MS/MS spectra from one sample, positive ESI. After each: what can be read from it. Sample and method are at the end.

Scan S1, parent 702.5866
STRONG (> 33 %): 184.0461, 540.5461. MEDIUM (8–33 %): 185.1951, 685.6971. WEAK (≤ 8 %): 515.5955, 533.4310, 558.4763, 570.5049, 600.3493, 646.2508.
A weak lead: HexCer 34:0;O2, C40H79NO8, [M+H]+. This scan alone may not settle the call. (p = 0.64). Elutes at 51.9 min.
Annotated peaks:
  184.0461: C4H10NO7+

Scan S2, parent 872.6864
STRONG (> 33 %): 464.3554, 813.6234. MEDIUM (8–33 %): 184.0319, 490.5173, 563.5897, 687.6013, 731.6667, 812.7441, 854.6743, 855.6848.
Precursor loses H2O to 854.6743, C2H8NO4P to 731.6667. Elutes at 58.8 min.

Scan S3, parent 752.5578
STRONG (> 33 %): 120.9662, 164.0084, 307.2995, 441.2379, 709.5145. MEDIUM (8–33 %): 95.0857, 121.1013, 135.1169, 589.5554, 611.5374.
Precursor loses C2H8NO4P to 611.5374. Fragments with one fitting formula: 135.1169 C10H15+, 121.1013 C9H13+, 95.0857 C7H11+. Elutes at 59.5 min.

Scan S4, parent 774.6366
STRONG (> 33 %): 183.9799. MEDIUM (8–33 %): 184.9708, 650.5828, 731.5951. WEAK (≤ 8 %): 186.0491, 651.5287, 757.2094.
Tentative composition C44H89NO7P+. Elutes at 59.4 min.

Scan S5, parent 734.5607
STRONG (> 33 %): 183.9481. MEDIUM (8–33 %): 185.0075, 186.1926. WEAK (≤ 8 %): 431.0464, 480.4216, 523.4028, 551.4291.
Ranked ion formulas (unconfirmed): C40H82NO6P2+, score 0.22. Elutes at 51.9 min.

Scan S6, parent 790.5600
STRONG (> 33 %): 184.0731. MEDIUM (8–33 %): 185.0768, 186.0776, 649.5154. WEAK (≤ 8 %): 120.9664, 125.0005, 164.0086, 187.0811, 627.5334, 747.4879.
A weak lead: PS 36:1, C42H80NO10P, [M+H]+. This spectrum alone may not be enough to confirm it. (p = 0.59). Elutes at 55.8 min.
Annotated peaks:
  649.5154: C36H74O7P+
  184.0731: C5H15NO4P+

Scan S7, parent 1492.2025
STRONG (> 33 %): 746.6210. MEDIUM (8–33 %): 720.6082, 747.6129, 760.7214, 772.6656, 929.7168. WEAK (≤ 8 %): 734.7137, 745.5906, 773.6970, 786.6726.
Tentative composition C84H169N2O14P2+. This ion alone may not settle the call. Much of the strong signal is not assigned to this ion. Elutes at 58.4 min.

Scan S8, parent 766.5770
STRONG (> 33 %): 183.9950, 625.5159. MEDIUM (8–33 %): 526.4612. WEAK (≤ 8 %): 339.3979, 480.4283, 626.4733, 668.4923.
Tentative composition C44H81NO7P+. (p = 0.59). Elutes at 53.1 min.
Annotated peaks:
  625.5159: C34H74O7P+
  526.4612: C35H60NO2+

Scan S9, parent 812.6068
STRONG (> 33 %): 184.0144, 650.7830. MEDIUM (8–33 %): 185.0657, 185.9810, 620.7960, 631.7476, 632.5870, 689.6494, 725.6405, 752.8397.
Tentative composition C46H85NO8P+. The selected precursor is its M+2 isotope peak. Elutes at 55.0 min.

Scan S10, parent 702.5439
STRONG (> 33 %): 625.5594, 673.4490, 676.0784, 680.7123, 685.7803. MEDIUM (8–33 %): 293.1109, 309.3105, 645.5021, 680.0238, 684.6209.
Tentative composition C39H77NO7P+. This scan alone may not settle the call. Elutes at 62.0 min.

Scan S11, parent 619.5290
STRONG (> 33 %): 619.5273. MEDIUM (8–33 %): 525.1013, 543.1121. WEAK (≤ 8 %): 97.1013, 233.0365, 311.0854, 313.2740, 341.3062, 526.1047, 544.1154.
Composition C37H72NaO5+; not identified further. Elutes at 62.3 min.

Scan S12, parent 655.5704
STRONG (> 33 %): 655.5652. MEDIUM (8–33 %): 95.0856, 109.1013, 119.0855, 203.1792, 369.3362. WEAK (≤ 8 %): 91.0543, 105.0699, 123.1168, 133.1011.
Tentative composition C43H75O4+. (p = 0.52). Elutes at 51.6 min.
Annotated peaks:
  655.5652: C43H75O4+ (precursor)
  369.3362: C23H45O3+
  203.1792: C15H23+
  133.1011: C10H13+
  123.1168: C9H15+
  119.0855: C9H11+
  109.1013: C8H13+
  105.0699: C8H9+
  95.0856: C7H11+
  91.0543: C7H7+

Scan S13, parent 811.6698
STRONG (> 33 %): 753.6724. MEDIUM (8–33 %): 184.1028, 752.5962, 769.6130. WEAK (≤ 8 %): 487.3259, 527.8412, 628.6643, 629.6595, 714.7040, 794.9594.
Tentative composition C47H92N2O6P+. This scan alone may not settle the call. Elutes at 58.5 min.

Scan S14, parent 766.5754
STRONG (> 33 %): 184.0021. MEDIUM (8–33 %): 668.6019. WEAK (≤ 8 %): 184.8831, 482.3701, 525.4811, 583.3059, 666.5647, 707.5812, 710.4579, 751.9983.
A weak lead: PC 36:3, C44H82NO8P, [M+H-H2O]+. This scan alone may not settle the call. (p = 0.67). Elutes at 51.0 min.

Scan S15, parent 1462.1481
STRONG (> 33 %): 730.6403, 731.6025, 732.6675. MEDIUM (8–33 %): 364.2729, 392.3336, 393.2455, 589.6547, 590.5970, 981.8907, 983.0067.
Tentative composition C80H164N2NaO14P2+. This ion alone may not settle the call. Much of the strong signal is not assigned to this ion. Elutes at 59.3 min.

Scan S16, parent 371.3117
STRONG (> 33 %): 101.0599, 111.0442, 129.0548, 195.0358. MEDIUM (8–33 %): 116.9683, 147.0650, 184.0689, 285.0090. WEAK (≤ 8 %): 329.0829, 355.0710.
Fragments with one fitting formula: 129.0548 C6H9O3+, 111.0442 C6H7O2+, 101.0599 C5H9O2+. Elutes at 54.3 min.

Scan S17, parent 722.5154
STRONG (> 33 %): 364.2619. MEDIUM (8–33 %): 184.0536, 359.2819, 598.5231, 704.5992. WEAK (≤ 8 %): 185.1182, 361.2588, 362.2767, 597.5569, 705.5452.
Tentative composition C41H73NO7P+. Class: Glycerophospholipids. This scan alone may not settle the call. (p = 0.88). Elutes at 51.2 min.
Annotated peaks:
  359.2819: C23H37NO2+•

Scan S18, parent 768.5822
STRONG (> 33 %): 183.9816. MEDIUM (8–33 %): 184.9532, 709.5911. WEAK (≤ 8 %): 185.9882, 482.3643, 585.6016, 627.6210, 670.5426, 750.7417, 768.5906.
Tentative composition C44H81NO7P+. The selected precursor is its M+2 isotope peak. Elutes at 51.3 min.

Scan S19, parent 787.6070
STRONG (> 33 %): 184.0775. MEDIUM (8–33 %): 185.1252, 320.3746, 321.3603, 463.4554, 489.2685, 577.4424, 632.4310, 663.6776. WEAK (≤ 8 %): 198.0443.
Tentative composition C44H85NO8P+. The selected precursor is its M+1 isotope peak. Elutes at 57.3 min.

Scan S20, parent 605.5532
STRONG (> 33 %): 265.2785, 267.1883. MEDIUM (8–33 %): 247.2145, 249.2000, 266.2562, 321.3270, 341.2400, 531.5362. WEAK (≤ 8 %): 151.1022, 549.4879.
Composition C39H73O4+; not identified further. This scan alone may not settle the call. Elutes at 58.7 min.

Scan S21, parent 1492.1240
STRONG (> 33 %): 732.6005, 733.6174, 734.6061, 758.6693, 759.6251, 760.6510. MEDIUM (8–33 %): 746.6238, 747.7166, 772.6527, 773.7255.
Tentative composition C82H161N2O16P2+. This ion alone may not settle the call. Much of the strong signal is not assigned to this ion. Elutes at 51.8 min.

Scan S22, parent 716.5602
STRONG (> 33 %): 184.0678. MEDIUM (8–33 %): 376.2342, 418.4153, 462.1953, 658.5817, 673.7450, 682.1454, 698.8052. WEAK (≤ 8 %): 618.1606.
Tentative composition C40H79NO7P+. Much of the strong signal is not assigned to this ion. Elutes at 53.5 min.

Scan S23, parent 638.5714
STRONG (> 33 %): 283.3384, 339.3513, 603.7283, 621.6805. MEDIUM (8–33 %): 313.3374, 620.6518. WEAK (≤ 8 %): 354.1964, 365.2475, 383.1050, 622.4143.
Composition C39H76NO5+; not identified further. This scan alone may not settle the call. Elutes at 60.3 min.

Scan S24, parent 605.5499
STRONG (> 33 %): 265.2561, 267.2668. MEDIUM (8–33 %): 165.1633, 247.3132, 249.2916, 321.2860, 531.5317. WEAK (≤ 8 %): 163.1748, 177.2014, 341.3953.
Composition C39H73O4+; not identified further. This scan alone may not settle the call. Elutes at 53.0 min.

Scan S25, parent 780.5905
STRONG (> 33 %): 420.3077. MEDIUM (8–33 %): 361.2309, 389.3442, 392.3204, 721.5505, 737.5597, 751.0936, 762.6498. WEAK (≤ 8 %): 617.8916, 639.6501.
Tentative composition C45H83NO7P+. Elutes at 60.3 min.

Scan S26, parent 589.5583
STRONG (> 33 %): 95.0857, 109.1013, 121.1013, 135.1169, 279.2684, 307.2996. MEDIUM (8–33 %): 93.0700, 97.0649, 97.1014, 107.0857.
C39H73O3+; most likely C39H72O3 as [M+H]+. No structure assigned. (p = 0.90). Elutes at 59.1 min.
Annotated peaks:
  307.2996: C21H39O+
  279.2684: C19H35O+
  135.1169: C10H15+
  121.1013: C9H13+
  109.1013: C8H13+
  107.0857: C8H11+
  97.1014: C7H13+
  97.0649: C6H9O+
  95.0857: C7H11+
  93.0700: C7H9+

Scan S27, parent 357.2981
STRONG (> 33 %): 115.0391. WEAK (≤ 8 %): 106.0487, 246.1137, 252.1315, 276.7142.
C21H41O4+; most likely C21H40O4 as [M+H]+. No structure assigned. This scan alone may not settle the call. (p = 0.79). Elutes at 57.0 min.
Annotated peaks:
  115.0391: C5H7O3+

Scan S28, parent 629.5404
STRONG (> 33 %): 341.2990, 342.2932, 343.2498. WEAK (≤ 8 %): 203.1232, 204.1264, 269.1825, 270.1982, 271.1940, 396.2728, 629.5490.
Tentative composition C41H71O4+. The selected precursor is its M+2 isotope peak. Elutes at 55.4 min.

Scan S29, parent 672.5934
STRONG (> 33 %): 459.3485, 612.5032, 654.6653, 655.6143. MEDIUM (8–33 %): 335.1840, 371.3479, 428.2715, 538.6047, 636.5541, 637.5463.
Tentative composition C43H78NO4+. This scan alone may not settle the call. Elutes at 62.3 min.

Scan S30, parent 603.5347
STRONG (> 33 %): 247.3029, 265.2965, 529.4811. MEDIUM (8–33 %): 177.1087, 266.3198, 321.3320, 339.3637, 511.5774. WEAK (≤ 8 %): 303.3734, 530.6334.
Tentative composition C39H71O4+. Elutes at 60.1 min.

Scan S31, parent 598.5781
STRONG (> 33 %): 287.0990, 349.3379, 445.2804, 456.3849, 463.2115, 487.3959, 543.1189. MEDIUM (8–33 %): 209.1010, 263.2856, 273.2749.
Tentative composition C37H76NO4+. This scan alone may not settle the call. Elutes at 62.3 min.

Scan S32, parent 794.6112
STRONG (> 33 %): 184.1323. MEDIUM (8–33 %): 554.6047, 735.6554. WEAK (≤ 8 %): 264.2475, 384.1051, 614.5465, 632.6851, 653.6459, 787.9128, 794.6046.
Tentative composition C46H85NO7P+. This scan alone may not settle the call. Elutes at 55.9 min.

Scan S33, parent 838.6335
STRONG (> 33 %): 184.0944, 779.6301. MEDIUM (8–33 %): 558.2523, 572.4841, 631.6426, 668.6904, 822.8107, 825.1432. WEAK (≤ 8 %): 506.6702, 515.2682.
Tentative composition C48H89NO8P+. This scan alone may not settle the call. Elutes at 57.4 min.

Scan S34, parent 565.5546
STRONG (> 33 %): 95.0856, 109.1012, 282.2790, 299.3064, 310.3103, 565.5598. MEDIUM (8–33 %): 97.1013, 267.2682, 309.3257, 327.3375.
Fragments with one fitting formula: 109.1012 C8H13+, 97.1013 C7H13+, 95.0856 C7H11+. Elutes at 60.0 min.

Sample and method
Species: Homo sapiens
MS platform: LTQ Orbitrap Velos
Preparation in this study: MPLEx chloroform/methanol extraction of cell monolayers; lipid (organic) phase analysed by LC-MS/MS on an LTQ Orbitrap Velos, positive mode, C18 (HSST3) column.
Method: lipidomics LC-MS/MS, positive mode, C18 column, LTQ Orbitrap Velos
Material: cultured lung cells, lipid extract
Treatment: pandemic H1N1 influenza virus (Cal04)
Time: 12 h
Extract: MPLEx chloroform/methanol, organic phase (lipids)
Strain: Calu-3
Project: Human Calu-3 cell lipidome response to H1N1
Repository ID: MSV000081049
